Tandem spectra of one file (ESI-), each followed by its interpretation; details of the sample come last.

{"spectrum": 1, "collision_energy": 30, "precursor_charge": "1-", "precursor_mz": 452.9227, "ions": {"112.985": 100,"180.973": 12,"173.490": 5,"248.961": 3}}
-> Likely salt cluster ion: C7H7O14Na6-. Retention time: 13.4 min.

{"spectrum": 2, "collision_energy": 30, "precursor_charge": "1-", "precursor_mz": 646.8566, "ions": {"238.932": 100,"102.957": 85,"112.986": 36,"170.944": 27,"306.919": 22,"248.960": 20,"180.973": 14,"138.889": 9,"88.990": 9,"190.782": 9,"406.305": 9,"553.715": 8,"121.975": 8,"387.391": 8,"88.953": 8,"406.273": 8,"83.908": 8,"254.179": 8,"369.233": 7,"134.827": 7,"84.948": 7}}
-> Likely inorganic or metal-containing ion. Retention time: 13.4 min.

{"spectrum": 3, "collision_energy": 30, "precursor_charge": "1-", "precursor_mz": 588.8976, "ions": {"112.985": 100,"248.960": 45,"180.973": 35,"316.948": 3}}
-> Likely inorganic or metal-containing ion. Retention time: 13.5 min.

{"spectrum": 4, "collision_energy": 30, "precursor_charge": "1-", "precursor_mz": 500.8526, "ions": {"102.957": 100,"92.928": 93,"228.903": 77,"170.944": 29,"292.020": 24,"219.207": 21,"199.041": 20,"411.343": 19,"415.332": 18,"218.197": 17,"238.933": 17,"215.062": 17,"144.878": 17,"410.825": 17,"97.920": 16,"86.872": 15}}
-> Likely inorganic or metal-containing ion. Retention time: 13.5 min.

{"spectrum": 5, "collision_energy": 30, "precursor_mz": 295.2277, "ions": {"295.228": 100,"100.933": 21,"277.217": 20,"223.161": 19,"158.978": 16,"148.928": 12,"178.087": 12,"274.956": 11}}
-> Best ion formula, uncertain: C18H31O3-. Retention time: 13.5 min.

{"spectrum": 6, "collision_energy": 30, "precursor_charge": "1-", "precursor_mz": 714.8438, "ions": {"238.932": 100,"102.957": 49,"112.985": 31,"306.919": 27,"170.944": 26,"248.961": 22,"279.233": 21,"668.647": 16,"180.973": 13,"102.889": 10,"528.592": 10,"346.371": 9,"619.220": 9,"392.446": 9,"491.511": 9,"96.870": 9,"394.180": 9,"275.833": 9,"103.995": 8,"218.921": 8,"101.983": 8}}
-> Likely salt cluster ion: C10H10O20ClNa10-. Retention time: 13.5 min.

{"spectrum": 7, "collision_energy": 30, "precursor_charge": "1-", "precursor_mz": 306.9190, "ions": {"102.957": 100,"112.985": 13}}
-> Likely inorganic or metal-containing ion. Retention time: 13.5 min.

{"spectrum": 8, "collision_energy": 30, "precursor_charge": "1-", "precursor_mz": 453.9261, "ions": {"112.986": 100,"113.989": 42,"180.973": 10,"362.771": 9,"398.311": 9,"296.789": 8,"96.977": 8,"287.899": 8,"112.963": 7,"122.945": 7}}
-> Likely inorganic or metal-containing ion. Retention time: 13.5 min.

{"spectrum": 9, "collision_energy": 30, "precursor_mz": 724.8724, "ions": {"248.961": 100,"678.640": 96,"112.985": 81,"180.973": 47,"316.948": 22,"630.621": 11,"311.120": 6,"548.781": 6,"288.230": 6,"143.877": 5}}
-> Likely salt cluster ion: C11H7O18F6Na8-. Retention time: 13.5 min.

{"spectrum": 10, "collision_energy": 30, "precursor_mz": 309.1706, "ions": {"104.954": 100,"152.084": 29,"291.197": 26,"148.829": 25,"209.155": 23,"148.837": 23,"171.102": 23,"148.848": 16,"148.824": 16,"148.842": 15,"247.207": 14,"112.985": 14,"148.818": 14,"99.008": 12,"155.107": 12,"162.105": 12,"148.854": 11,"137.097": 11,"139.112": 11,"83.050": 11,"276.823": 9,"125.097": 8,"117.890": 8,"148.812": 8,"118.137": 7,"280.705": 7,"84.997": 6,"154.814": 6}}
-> Best ion formula, uncertain: C17H25O5-. The call may need more than this one scan. Some main peaks are unassigned, so the spectrum may be mixed. The spectrum may be mixed. Retention time: 13.5 min.

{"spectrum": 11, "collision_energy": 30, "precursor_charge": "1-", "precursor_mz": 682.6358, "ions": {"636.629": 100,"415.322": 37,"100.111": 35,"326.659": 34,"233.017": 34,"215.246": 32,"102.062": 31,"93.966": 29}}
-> Ion formula C42H84NO5-; adduct and structure open. Some main peaks are unassigned, so the spectrum may be mixed. Retention time: 13.6 min.

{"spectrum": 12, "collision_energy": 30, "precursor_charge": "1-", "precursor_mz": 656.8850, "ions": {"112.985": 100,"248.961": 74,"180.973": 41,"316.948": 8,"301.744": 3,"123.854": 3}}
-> Likely inorganic or metal-containing ion. Retention time: 13.5 min.

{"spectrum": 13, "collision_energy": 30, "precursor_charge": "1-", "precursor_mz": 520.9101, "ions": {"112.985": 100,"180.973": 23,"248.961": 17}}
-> Likely inorganic or metal-containing ion. Retention time: 13.5 min.

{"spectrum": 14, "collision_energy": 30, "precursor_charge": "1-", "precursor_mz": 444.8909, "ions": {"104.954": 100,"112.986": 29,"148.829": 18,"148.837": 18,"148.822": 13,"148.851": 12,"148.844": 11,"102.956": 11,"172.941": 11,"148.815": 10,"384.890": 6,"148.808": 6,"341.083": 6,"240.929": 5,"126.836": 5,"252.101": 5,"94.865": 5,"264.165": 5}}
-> Likely inorganic or metal-containing ion. Retention time: 13.5 min.

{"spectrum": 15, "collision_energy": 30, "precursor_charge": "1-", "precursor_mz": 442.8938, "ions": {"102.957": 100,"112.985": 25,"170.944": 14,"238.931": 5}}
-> Likely inorganic or metal-containing ion. Retention time: 13.6 min.

{"spectrum": 16, "collision_energy": 30, "precursor_mz": 802.5609, "ions": {"279.233": [100, "C18H31O2-"],"255.233": [48, "C16H31O2-"],"742.594": 18,"729.651": 10,"616.168": 10,"330.194": 9,"89.094": 9,"619.798": 9,"508.874": 9}}
-> Lipid PC 34:2 (C42H80NO8P, [M+HCOO]-); chains and positions are not fixed. A better scan would help confirm this. Retention time: 13.5 min.

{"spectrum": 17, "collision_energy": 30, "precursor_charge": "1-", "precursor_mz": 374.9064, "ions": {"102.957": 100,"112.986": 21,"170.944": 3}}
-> Likely salt cluster ion: C5H5O10ClNa5-. Retention time: 13.4 min.

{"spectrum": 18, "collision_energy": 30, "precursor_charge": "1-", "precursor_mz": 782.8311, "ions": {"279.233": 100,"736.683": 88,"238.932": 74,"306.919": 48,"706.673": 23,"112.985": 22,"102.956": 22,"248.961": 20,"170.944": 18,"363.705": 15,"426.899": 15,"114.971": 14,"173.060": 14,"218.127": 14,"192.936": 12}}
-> Likely salt cluster ion: C11H11O22ClNa11-. The spectrum may be mixed. Retention time: 13.5 min.

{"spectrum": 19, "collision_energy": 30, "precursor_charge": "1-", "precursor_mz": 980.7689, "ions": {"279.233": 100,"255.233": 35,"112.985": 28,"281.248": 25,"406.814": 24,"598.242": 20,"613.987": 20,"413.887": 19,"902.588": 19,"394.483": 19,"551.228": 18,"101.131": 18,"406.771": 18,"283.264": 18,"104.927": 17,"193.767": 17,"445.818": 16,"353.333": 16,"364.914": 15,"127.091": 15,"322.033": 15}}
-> Best ion formula, uncertain: C57H107NO9P-. Some main peaks are unassigned, so the spectrum may be mixed. Retention time: 13.5 min.

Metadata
Species: Helicoverpa armigera
Mass spectrometer: Thermo Fusion Tribrid Orbitrap
Preparation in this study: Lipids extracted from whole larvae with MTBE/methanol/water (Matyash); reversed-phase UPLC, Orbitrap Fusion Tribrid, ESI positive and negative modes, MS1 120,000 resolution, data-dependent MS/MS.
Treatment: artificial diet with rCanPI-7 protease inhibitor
Time: mid response (12-24 h)
Material: whole larvae
Medium: artificial diet
Method: negative mode
Study: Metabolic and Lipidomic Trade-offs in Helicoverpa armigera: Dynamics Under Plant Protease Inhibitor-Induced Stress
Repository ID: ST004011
